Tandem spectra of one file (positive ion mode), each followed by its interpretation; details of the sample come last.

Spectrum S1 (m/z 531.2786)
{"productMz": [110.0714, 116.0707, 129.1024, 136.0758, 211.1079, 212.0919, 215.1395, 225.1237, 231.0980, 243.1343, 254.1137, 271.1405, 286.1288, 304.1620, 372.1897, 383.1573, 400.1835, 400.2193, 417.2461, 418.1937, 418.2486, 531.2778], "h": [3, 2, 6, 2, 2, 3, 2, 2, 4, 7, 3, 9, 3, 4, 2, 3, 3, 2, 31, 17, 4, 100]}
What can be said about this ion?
Best ion formula, uncertain: C25H40N4NaO7+. Another ion of the same compound would help confirm this. tR 2.3 min.
Peak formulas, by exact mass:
531.2778 C25H40N4NaO7+ (precursor)
418.1937 C19H29N3NaO6+
417.2461 C20H34N4NaO4+
400.1835 C19H27N3NaO5+
372.1897 C18H27N3NaO4+
286.1288 C13H20NO6+
271.1405 C11H19N4O4+
254.1137 C11H16N3O4+
243.1343 C11H19N2O4+
231.0980 C9H15N2O5+
225.1237 C11H17N2O3+
215.1395 C10H19N2O3+
212.0919 C10H14NO4+
211.1079 C10H15N2O3+
136.0758 C8H10NO+
116.0707 C5H10NO2+
110.0714 C5H8N3+

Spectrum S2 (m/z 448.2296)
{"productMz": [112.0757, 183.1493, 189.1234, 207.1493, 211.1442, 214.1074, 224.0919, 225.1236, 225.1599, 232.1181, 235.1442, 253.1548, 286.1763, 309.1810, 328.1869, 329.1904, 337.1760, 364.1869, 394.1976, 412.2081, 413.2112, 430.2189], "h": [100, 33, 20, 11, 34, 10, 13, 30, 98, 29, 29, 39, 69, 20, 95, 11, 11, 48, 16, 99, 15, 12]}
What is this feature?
Ion C19H34N3O9+, likely [M+H]+ of C19H33N3O9; structure open. tR 2.2 min.
Peak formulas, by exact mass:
430.2189 C19H32N3O8+ (loss of H2O)
412.2081 C19H30N3O7+ (loss of 2 H2O)
394.1976 C19H28N3O6+ (loss of 3 H2O)
364.1869 C18H26N3O5+ (loss of CH8O4)
337.1760 C17H25N2O5+
328.1869 C15H26N3O5+
309.1810 C16H25N2O4+
286.1763 C13H24N3O4+
253.1548 C13H21N2O3+
235.1442 C13H19N2O2+
232.1181 C10H18NO5+
225.1599 C12H21N2O2+
225.1236 C11H17N2O3+
224.0919 C11H14NO4+
214.1074 C10H16NO4+
211.1442 C11H19N2O2+
207.1493 C12H19N2O+
189.1234 C8H17N2O3+
183.1493 C10H19N2O+
112.0757 C6H10NO+

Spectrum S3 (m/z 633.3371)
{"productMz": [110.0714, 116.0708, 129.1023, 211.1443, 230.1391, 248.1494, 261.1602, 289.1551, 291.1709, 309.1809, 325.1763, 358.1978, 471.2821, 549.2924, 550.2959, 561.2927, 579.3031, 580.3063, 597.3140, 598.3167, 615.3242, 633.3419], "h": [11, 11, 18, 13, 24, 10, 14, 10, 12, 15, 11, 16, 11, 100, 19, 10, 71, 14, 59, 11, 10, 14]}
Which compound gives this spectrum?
Low-mass fragments fit 116.0708 C5H10NO2+, 110.0714 C5H8N3+. tR 2.2 min.

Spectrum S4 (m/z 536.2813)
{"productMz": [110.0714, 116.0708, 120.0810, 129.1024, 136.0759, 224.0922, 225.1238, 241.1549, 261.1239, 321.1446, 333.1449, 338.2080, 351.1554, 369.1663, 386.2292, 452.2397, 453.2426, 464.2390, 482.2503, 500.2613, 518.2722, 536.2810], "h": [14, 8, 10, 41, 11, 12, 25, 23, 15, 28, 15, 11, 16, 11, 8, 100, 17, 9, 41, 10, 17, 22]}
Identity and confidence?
Precursor loses H2O to 518.2722, 3 H2O to 482.2503. Low-mass fragments fit 136.0759 C8H10NO+, 116.0708 C5H10NO2+, 110.0714 C5H8N3+. tR 2.2 min.

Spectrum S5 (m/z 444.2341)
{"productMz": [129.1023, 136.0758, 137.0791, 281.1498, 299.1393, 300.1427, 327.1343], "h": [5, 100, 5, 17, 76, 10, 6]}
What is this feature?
Ion C20H34N3O8+, likely [M+H]+ of C20H33N3O8; structure open. A better scan would help confirm this. tR 2.3 min.
Peak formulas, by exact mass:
327.1343 C18H19N2O4+
299.1393 C17H19N2O3+
281.1498 C14H21N2O4+
136.0758 C8H10NO+

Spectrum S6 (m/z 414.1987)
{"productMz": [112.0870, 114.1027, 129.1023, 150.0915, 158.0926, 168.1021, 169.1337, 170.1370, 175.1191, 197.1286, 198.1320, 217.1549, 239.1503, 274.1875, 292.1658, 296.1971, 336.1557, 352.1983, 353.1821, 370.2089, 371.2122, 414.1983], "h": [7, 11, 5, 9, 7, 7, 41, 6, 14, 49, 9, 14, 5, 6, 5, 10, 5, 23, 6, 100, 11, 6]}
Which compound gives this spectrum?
Precursor loses CO2 to 370.2089. Low-mass fragments fit 169.1337 C9H17N2O+, 158.0926 C6H12N3O2+, 150.0915 C9H12NO+, 114.1027 C5H12N3+, 112.0870 C5H10N3+. Ranked ion formulas (unconfirmed): C17H28N5O7+ (score 0.24, explains 88%). tR 2.1 min.

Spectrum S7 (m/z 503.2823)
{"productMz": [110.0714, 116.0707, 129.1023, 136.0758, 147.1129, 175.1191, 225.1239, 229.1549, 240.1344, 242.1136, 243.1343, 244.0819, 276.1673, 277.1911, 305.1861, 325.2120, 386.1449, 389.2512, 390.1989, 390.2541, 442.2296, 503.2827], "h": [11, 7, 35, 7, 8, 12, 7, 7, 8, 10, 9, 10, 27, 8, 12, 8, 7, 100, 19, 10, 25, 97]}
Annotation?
Low-mass fragments fit 147.1129 C6H15N2O2+, 136.0758 C8H10NO+, 116.0707 C5H10NO2+, 110.0714 C5H8N3+. Ranked ion formulas (unconfirmed): C21H39N6O8+ (score 0.13, explains 96%). tR 2.1 min.

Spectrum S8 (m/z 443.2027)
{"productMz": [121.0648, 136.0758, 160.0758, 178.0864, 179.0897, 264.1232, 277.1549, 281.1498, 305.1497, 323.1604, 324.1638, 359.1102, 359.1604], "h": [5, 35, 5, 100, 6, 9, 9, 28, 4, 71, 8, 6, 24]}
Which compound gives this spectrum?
Ion C20H31N2O9+, likely [M+H]+ of C20H30N2O9; structure open. tR 2.1 min.
Peak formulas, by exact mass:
359.1604 C19H23N2O5+ (loss of CH8O4)
359.1102 C14H19N2O9+ (loss of C6H12)
323.1604 C16H23N2O5+
305.1497 C16H21N2O4+
281.1498 C14H21N2O4+
277.1549 C15H21N2O3+
264.1232 C14H18NO4+
178.0864 C10H12NO2+
160.0758 C10H10NO+
136.0758 C8H10NO+
121.0648 C8H9O+

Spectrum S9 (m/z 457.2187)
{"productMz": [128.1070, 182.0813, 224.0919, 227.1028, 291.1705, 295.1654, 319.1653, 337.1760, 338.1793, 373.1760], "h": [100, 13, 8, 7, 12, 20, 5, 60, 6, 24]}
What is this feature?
Best ion formula, uncertain: C21H33N2O9+. tR 2.2 min.
Peak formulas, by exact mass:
373.1760 C20H25N2O5+ (loss of CH8O4)
337.1760 C17H25N2O5+
319.1653 C17H23N2O4+
295.1654 C15H23N2O4+
291.1705 C16H23N2O3+
227.1028 C10H15N2O4+
224.0919 C11H14NO4+
182.0813 C9H12NO3+
128.1070 C7H14NO+

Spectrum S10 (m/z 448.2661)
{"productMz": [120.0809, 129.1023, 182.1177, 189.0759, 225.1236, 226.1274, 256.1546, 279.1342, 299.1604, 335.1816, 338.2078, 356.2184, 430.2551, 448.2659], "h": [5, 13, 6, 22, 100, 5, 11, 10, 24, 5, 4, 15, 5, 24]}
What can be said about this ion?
Ion C20H38N3O8+, likely [M+H]+ of C20H37N3O8; structure open. tR 2.3 min.
Peak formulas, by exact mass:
448.2659 C20H38N3O8+ (precursor)
430.2551 C20H36N3O7+ (loss of H2O)
356.2184 C17H30N3O5+ (loss of C3H8O3)
338.2078 C17H28N3O4+
335.1816 C14H27N2O7+
299.1604 C14H23N2O5+
256.1546 C13H22NO4+
225.1236 C11H17N2O3+
189.0759 C8H13O5+
182.1177 C10H16NO2+

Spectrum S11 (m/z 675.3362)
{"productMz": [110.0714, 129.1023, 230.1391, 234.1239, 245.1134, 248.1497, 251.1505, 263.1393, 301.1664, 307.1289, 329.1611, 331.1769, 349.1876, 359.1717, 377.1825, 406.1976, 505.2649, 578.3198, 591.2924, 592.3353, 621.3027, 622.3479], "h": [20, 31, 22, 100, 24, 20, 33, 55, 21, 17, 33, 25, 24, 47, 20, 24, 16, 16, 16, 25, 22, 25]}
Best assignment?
Ion C32H47N6O10+, likely [M+H]+ of C32H46N6O10; structure open. A better scan would help confirm this. tR 2.3 min.
Peak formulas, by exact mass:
621.3027 C32H41N6O7+ (loss of 3 H2O)
592.3353 C29H46N5O8+ (loss of C3HNO2)
578.3198 C28H44N5O8+ (loss of C4H3NO2)
505.2649 C25H37N4O7+
406.1976 C20H28N3O6+
349.1876 C17H25N4O4+
331.1769 C17H23N4O3+
307.1289 C15H19N2O5+
301.1664 C16H21N4O2+
263.1393 C14H19N2O3+
251.1505 C12H19N4O2+
248.1497 C11H22NO5+
245.1134 C10H17N2O5+
234.1239 C12H16N3O2+
230.1391 C11H20NO4+
110.0714 C5H8N3+

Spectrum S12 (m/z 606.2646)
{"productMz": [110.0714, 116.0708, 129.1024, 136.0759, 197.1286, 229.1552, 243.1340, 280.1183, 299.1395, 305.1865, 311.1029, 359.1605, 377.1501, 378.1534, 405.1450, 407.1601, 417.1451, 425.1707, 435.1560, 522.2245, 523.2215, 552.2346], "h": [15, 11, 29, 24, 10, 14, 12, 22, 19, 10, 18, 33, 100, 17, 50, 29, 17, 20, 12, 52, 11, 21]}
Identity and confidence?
Precursor loses 3 H2O to 552.2346. Low-mass fragments fit 136.0759 C8H10NO+, 116.0708 C5H10NO2+, 110.0714 C5H8N3+. tR 2.2 min.

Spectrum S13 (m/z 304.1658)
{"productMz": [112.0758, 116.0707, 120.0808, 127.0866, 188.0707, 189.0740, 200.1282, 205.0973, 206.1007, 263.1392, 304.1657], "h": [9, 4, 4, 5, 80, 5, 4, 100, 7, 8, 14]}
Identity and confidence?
[M+H]+ of C16H21N3O3; a weak lead is Val-trp, CC(C)C(N)C(=O)NC(Cc1c[nH]c2ccccc12)C(=O)O or something close to it. Likely class: Carboxylic acids and derivatives. tR 2.1 min.
Possible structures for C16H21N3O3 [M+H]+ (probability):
Val-trp, CC(C)C(N)C(=O)NC(Cc1c[nH]c2ccccc12)C(=O)O (61%)
2-(2-aminopentanoylamino)-3-(1H-indol-3-yl)propanoic acid, CCCC(N)C(=O)NC(Cc1c[nH]c2ccccc12)C(=O)O (5%)
NCCCCC(=O)NC(Cc1c[nH]c2ccccc12)C(=O)O (in silico) (3%)
not listed (31%)
Peak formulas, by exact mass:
304.1657 C16H22N3O3+ (precursor)
263.1392 C14H19N2O3+ (loss of C2H3N)
205.0973 C11H13N2O2+ (loss of C5H9NO)
200.1282 C10H18NO3+
188.0707 C11H10NO2+
127.0866 C6H11N2O+
116.0707 C5H10NO2+
112.0758 C6H10NO+

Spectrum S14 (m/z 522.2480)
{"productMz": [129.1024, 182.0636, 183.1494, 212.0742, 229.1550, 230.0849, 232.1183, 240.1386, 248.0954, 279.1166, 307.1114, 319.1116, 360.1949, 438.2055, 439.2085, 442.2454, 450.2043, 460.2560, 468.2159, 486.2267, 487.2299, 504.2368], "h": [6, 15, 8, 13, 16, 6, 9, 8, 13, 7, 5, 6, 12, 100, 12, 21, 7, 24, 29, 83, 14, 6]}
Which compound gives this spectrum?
Precursor loses 2 H2O to 486.2267, 3 H2O to 468.2159, C6H10O5 to 360.1949. Ranked ion formulas (unconfirmed): C22H40N3O9S+ (score 0.15, explains 95%). tR 2.2 min.

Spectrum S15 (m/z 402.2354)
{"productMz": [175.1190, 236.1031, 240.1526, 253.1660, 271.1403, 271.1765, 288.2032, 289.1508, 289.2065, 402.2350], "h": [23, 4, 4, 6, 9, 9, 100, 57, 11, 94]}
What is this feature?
Best ion formula, uncertain: C17H32N5O6+. tR 2.2 min.
Peak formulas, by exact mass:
402.2350 C17H32N5O6+ (precursor)
289.1508 C11H21N4O5+
288.2032 C12H26N5O3+
271.1765 C12H23N4O3+
271.1403 C11H19N4O4+
253.1660 C12H21N4O2+
175.1190 C6H15N4O2+

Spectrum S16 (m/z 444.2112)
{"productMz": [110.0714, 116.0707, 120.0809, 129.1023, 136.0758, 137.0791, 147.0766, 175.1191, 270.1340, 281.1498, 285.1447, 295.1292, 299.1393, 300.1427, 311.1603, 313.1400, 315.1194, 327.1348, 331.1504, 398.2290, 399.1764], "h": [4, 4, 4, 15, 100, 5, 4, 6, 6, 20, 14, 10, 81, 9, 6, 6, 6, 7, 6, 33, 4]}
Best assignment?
[M+H]+ of C23H29N3O6; a weak lead is Tyr-Tyr-Val, CC(C)C(NC(=O)C(Cc1ccc(O)cc1)NC(=O)C(N)Cc1ccc(O)cc1)C(=O)O or something close to it. tR 2.3 min.
Possible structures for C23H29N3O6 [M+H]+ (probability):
Tyr-Tyr-Val, CC(C)C(NC(=O)C(Cc1ccc(O)cc1)NC(=O)C(N)Cc1ccc(O)cc1)C(=O)O (53%)
not listed (47%)
Peak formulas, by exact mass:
327.1348 C18H19N2O4+
313.1400 C14H21N2O6+
311.1603 C15H23N2O5+
299.1393 C17H19N2O3+
295.1292 C14H19N2O5+
285.1447 C13H21N2O5+
281.1498 C14H21N2O4+
270.1340 C13H20NO5+
147.0766 C5H11N2O3+
136.0758 C8H10NO+
116.0707 C5H10NO2+
110.0714 C5H8N3+

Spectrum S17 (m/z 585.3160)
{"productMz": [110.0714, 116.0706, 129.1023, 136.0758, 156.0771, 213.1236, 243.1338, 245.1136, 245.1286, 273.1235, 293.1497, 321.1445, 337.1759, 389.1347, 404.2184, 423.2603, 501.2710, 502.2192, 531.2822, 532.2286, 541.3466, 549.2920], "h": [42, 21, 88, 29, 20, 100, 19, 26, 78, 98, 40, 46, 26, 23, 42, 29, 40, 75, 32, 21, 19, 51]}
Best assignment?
Low-mass fragments fit 156.0771 C6H10N3O2+, 136.0758 C8H10NO+, 116.0706 C5H10NO2+, 110.0714 C5H8N3+. tR 2.1 min.

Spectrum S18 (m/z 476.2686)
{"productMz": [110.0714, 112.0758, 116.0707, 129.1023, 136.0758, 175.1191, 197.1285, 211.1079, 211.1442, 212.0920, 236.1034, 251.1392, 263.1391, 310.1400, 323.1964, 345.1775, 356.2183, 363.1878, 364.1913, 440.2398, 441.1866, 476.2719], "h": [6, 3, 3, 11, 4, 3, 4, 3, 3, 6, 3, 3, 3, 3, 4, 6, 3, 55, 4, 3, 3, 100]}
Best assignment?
Low-mass fragments fit 136.0758 C8H10NO+, 116.0707 C5H10NO2+, 112.0758 C6H10NO+, 110.0714 C5H8N3+. tR 2.3 min.

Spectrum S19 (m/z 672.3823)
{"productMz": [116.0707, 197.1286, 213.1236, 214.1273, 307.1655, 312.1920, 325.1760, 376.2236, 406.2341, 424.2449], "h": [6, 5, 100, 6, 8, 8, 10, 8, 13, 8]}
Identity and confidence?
Low-mass fragments fit 116.0707 C5H10NO2+. tR 2.2 min.

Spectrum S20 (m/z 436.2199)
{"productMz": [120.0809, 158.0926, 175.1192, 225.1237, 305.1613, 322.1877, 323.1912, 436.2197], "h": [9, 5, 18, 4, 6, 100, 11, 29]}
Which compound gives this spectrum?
Best ion formula, uncertain: C20H30N5O6+. tR 2.2 min.
Peak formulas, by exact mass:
436.2197 C20H30N5O6+ (precursor)
322.1877 C15H24N5O3+
305.1613 C15H21N4O3+
225.1237 C11H17N2O3+
175.1192 C6H15N4O2+
158.0926 C6H12N3O2+

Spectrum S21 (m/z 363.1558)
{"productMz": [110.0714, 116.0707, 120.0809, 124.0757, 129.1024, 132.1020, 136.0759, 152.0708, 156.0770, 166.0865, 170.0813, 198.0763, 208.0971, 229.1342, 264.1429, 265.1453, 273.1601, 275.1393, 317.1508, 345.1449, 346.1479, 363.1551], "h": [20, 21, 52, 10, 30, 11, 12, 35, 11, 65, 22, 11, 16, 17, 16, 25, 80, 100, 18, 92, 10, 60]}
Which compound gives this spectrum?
Best ion formula, uncertain: C18H23N2O6+. tR 2.3 min.
Peak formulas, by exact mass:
363.1551 C18H23N2O6+ (precursor)
345.1449 C18H21N2O5+ (loss of H2O)
317.1508 C17H21N2O4+ (loss of CH2O2)
275.1393 C15H19N2O3+ (loss of C3H4O3)
273.1601 C16H21N2O2+ (loss of C2H2O4)
229.1342 C14H17N2O+
208.0971 C11H14NO3+
198.0763 C9H12NO4+
170.0813 C8H12NO3+
166.0865 C9H12NO2+
152.0708 C8H10NO2+
136.0759 C8H10NO+
132.1020 C6H14NO2+
124.0757 C7H10NO+
116.0707 C5H10NO2+

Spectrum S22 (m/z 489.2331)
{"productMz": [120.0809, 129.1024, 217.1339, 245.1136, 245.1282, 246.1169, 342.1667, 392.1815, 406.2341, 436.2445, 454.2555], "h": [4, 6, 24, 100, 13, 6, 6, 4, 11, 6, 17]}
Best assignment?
Ion C24H33N4O7+, likely [M+H]+ of C24H32N4O7; structure open. tR 2.2 min.
Peak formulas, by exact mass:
406.2341 C21H32N3O5+ (loss of C3HNO2)
392.1815 C19H26N3O6+ (loss of C5H7NO)
342.1667 C15H24N3O6+
245.1282 C14H17N2O2+
245.1136 C10H17N2O5+
217.1339 C13H17N2O+

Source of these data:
Acquired on: Q Exactive
Study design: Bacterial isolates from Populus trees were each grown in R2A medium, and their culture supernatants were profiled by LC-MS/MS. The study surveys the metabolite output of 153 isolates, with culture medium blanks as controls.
Run details: method: C18 reverse phase, positive mode, Q Exactive; extract: methanol-water (1:1); run type: medium control
Title: Populus trees 153 microbial isolates
Tags: Populus tree, Plant-microbiome
